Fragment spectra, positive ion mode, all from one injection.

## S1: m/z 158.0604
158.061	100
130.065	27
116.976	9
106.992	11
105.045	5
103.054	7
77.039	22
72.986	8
Likely formula C10H7NO ([M+H]+, ion C10H8NO+). Eluted at 389 s.
Peak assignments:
- m/z 158.061 C10H8NO+ precursor
- m/z 130.065 C9H8N+ (CO lost)
- m/z 103.054 C8H7+ (C2HNO lost)
- m/z 77.039 C6H5+ (C4H3NO lost)

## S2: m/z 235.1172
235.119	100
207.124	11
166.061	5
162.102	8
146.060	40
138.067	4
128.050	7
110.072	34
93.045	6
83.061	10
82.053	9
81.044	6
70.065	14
Small ions: 162.102 C9H12N3+, 93.045 C5H5N2+, 83.061 C4H7N2+, 81.044 C4H5N2+, 70.065 C4H8N+. No confident formula. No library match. Eluted at 122 s.

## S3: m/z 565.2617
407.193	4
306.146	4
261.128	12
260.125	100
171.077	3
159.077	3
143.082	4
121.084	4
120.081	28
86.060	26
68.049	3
Small ions: 120.081 C8H10N+, 86.060 C4H8NO+. No confident formula. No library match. Eluted at 425 s.

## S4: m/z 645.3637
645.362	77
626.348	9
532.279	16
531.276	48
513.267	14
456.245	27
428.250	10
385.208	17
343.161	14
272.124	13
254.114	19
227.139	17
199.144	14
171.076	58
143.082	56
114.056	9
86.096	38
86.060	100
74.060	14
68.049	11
Small ions: 171.076 C7H11N2O3+, 143.082 C6H11N2O2+, 114.056 C5H8NO2+, 86.096 C5H12N+, 86.060 C4H8NO+, 74.060 C3H8NO+, 68.049 C4H6N+. No confident formula. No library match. Eluted at 464 s.

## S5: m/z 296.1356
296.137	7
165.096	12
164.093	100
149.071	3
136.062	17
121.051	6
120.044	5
[M+H]+ of C12H17N5O4; a weak lead is N6,N6-Dimethyladenosine, CN(C)c1ncnc2c1ncn2C1OC(CO)C(O)C1O or something close to it. Class: Purine nucleosides. Eluted at 375 s.
Peak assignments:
- m/z 296.137 C12H18N5O4+ precursor
- m/z 164.093 C7H10N5+ (C5H8O4 lost)
- m/z 136.062 C5H6N5+ (C7H12O4 lost)
- m/z 121.051 C5H5N4+ (C7H13NO4 lost)
- m/z 120.044 C7H6NO+ (C5H12N4O3 lost)
Possible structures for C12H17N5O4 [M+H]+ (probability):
- 30% n6-ethyladenosine, CCNc1ncnc2c1ncn2C1OC(CO)C(O)C1O
- 7% N6,N6-Dimethyladenosine, CN(C)c1ncnc2c1ncn2C1OC(CO)C(O)C1O
- 63% not listed

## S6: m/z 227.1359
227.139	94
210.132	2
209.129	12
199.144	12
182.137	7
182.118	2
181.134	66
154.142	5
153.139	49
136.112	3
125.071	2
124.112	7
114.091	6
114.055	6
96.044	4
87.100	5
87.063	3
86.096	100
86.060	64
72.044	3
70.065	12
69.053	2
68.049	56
Small ions: 86.096 C5H12N+, 86.060 C4H8NO+, 70.065 C4H8N+. No confident formula. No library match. Eluted at 423 s.

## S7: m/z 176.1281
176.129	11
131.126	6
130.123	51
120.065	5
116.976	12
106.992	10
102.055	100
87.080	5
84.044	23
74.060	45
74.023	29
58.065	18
[M+H]+ of C8H17NO3; best candidate, uncertain: 2-amino-4-butoxybutanoic acid, CCCCOCCC(N)C(=O)O. Class: Carboxylic acids and derivatives. Eluted at 358 s.
Peak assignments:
- m/z 176.129 C8H18NO3+ precursor
- m/z 130.123 C7H16NO+ (CH2O2 lost)
- m/z 120.065 C4H10NO3+ (C4H8 lost)
- m/z 102.055 C4H8NO2+ (C4H10O lost)
- m/z 87.080 C5H11O+ (C3H7NO2 lost)
- m/z 84.044 C4H6NO+ (C4H12O2 lost)
- m/z 74.060 C3H8NO+ (C5H10O2 lost)
- m/z 74.023 C2H4NO2+ (C6H14O lost)
- m/z 58.065 C3H8N+ (C5H10O3 lost)
Possible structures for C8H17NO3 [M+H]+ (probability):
- 52% 2-amino-4-butoxybutanoic acid, CCCCOCCC(N)C(=O)O
- 48% not listed

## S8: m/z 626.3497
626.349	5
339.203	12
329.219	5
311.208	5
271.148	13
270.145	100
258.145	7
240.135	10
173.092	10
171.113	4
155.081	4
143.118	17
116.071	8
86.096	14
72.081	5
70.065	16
Likely formula C28H47N7O9 ([M+H]+, ion C28H48N7O9+). Class: Polypeptides. Eluted at 457 s.
Peak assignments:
- m/z 626.349 C28H48N7O9+ precursor
- m/z 329.219 C15H29N4O4+
- m/z 270.145 C12H20N3O4+
- m/z 258.145 C11H20N3O4+
- m/z 240.135 C11H18N3O3+
- m/z 173.092 C7H13N2O3+
- m/z 171.113 C8H15N2O2+
- m/z 155.081 C7H11N2O2+
- m/z 143.118 C7H15N2O+
- m/z 116.071 C5H10NO2+
- m/z 86.096 C5H12N+
- m/z 72.081 C4H10N+
- m/z 70.065 C4H8N+

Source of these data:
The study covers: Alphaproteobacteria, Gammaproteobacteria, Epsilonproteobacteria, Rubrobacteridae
Mass spectrometer: maXis
Study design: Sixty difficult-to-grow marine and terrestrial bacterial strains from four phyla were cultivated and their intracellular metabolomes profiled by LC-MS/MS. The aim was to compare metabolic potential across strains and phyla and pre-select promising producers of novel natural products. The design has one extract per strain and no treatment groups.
Material: bacterial cells
Method: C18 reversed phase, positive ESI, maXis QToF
Extract: acetone extract of biomass
Study: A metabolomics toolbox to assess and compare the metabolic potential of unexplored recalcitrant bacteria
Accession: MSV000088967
